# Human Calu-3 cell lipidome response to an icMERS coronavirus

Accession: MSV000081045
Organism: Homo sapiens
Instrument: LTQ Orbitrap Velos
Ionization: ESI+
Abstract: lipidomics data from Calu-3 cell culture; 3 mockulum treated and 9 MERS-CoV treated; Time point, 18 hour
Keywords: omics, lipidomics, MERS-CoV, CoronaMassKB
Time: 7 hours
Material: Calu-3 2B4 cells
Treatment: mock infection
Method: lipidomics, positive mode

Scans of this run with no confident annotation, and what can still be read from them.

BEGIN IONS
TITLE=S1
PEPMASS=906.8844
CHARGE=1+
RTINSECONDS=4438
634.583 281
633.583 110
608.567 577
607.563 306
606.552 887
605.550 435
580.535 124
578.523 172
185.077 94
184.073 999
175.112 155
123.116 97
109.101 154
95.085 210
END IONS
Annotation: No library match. No confident formula. Small ions: 123.116 C9H15+, 109.101 C8H13+, 95.085 C7H11+.

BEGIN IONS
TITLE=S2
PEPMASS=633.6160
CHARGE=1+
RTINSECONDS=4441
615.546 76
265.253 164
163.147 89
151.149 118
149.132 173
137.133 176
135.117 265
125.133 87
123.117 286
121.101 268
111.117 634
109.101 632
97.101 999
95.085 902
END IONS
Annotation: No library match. Candidate ion formulas, none certain: C42H81O3+ (83% of fragment height). If right, neutral C42H80O3, [M+H]+. If C42H81O3+: main product ions: 265.253 C18H33O+, 151.149 C11H19+, 149.132 C11H17+, 137.133 C10H17+, 135.117 C10H15+, 125.133 C9H17+, 123.117 C9H15+, 121.101 C9H13+, 111.117 C8H15+, 109.101 C8H13+, 97.101 C7H13+, 95.085 C7H11+.

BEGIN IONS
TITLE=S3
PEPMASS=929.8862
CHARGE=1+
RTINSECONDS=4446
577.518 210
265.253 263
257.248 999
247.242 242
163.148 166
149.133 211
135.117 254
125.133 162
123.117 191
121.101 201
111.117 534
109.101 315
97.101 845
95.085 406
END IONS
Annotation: Likely formula C61H116O5 ([M+H]+, ion C61H117O5+).
Peak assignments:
95.085 C7H11+
97.101 C7H13+
109.101 C8H13+
111.117 C8H15+
121.101 C9H13+
123.117 C9H15+
125.133 C9H17+
135.117 C10H15+
149.133 C11H17+
163.148 C12H19+
247.242 C18H31+
257.248 C16H33O2+
265.253 C18H33O+
577.518 C37H69O4+

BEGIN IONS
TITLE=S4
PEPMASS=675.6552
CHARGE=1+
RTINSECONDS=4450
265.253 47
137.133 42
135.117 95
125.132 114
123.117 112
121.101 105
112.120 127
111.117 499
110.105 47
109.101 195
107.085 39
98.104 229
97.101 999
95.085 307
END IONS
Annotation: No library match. No confident formula. Small ions: 135.117 C10H15+, 125.132 C9H17+, 123.117 C9H15+, 121.101 C9H13+, 111.117 C8H15+, 109.101 C8H13+, 97.101 C7H13+, 95.085 C7H11+.

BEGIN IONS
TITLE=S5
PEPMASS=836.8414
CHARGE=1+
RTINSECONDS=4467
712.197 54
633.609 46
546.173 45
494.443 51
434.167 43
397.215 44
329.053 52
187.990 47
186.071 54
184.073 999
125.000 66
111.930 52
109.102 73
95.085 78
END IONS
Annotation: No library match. No confident formula. Small ions: 109.102 C8H13+, 95.085 C7H11+.

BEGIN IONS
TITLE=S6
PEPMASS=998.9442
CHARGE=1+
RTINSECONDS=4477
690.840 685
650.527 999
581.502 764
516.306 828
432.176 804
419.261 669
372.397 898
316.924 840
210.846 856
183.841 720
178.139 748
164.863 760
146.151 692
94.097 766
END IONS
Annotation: Best ion formula, uncertain: C65H124NO5+. This scan alone may not settle the call.

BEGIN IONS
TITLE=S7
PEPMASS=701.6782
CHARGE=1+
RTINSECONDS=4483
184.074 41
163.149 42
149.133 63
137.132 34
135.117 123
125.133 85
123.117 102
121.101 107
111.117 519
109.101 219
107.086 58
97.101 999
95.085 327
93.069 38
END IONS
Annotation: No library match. Candidate ion formulas, none certain: C47H89O3+ (85% of fragment height). If right, neutral C47H88O3, [M+H]+. If C47H89O3+: fragments: 163.149 C12H19+, 149.133 C11H17+, 135.117 C10H15+, 125.133 C9H17+, 123.117 C9H15+, 121.101 C9H13+, 111.117 C8H15+, 109.101 C8H13+, 107.086 C8H11+, 97.101 C7H13+, 95.085 C7H11+.

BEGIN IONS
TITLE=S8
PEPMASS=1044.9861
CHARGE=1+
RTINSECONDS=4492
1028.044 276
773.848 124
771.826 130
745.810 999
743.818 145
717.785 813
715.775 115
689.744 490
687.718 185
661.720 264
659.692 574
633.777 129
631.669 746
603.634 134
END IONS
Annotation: Best ion formula, uncertain: C67H130NO6+.

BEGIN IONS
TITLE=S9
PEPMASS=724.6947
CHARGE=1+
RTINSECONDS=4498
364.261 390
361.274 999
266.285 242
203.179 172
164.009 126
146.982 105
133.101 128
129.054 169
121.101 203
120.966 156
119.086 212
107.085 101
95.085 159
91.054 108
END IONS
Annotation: Best ion formula, uncertain: C49H90NO2+. This scan alone may not settle the call.

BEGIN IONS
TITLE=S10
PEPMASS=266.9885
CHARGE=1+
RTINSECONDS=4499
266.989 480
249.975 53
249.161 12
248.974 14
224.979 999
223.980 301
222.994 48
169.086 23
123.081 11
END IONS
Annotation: Likely inorganic or metal-containing ion.

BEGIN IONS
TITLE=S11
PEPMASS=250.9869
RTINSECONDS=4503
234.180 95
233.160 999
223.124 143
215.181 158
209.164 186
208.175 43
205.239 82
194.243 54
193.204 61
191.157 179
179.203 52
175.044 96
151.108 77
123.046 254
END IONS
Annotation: Likely inorganic or metal-containing ion. This scan alone may not settle the call.

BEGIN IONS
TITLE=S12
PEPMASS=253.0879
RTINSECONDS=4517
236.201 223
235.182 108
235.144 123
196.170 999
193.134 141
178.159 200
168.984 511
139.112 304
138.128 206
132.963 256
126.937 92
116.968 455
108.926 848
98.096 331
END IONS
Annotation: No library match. No confident formula. Small ions: 139.112 C9H15O+.

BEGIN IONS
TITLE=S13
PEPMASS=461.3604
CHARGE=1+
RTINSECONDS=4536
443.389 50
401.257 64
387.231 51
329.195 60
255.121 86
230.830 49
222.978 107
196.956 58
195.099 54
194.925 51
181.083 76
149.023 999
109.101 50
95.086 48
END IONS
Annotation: Best ion formula, uncertain: C29H49O4+. This scan alone may not settle the call.
Possible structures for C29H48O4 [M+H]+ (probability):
1-O-decyl 2-O-undecyl benzene-1,2-dicarboxylate, CCCCCCCCCCCOC(=O)c1ccccc1C(=O)OCCCCCCCCCC 0.19
1-O-decyl 2-O-(9-methyldecyl) benzene-1,2-dicarboxylate, CCCCCCCCCCOC(=O)c1ccccc1C(=O)OCCCCCCCCC(C)C 0.04
1-O-hexadecyl 2-O-(3-methylbutyl) benzene-1,2-dicarboxylate, CCCCCCCCCCCCCCCCOC(=O)c1ccccc1C(=O)OCCC(C)C 0.03
2-O-(8-methylnonyl) 1-O-undecyl benzene-1,2-dicarboxylate, CCCCCCCCCCCOC(=O)c1ccccc1C(=O)OCCCCCCCC(C)C 0.03
2-O-hexan-3-yl 1-O-pentadecyl benzene-1,2-dicarboxylate, CCCCCCCCCCCCCCCOC(=O)c1ccccc1C(=O)OC(CC)CCC 0.03
other 0.68
Peak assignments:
95.086 C7H11+
109.101 C8H13+
149.023 C8H5O3+

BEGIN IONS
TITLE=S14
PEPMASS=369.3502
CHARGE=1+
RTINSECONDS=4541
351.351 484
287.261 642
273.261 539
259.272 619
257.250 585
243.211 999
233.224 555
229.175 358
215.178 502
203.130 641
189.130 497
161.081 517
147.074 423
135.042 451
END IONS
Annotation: Best ion formula, uncertain: C27H45+. Much of the strong signal is not assigned to this ion.

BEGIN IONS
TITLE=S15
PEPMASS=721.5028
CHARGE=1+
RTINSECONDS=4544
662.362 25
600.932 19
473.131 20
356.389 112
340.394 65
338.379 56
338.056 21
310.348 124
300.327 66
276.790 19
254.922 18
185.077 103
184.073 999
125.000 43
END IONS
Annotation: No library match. Candidate ion formulas, none certain: C37H75N2O7P2+ (83% of fragment height).
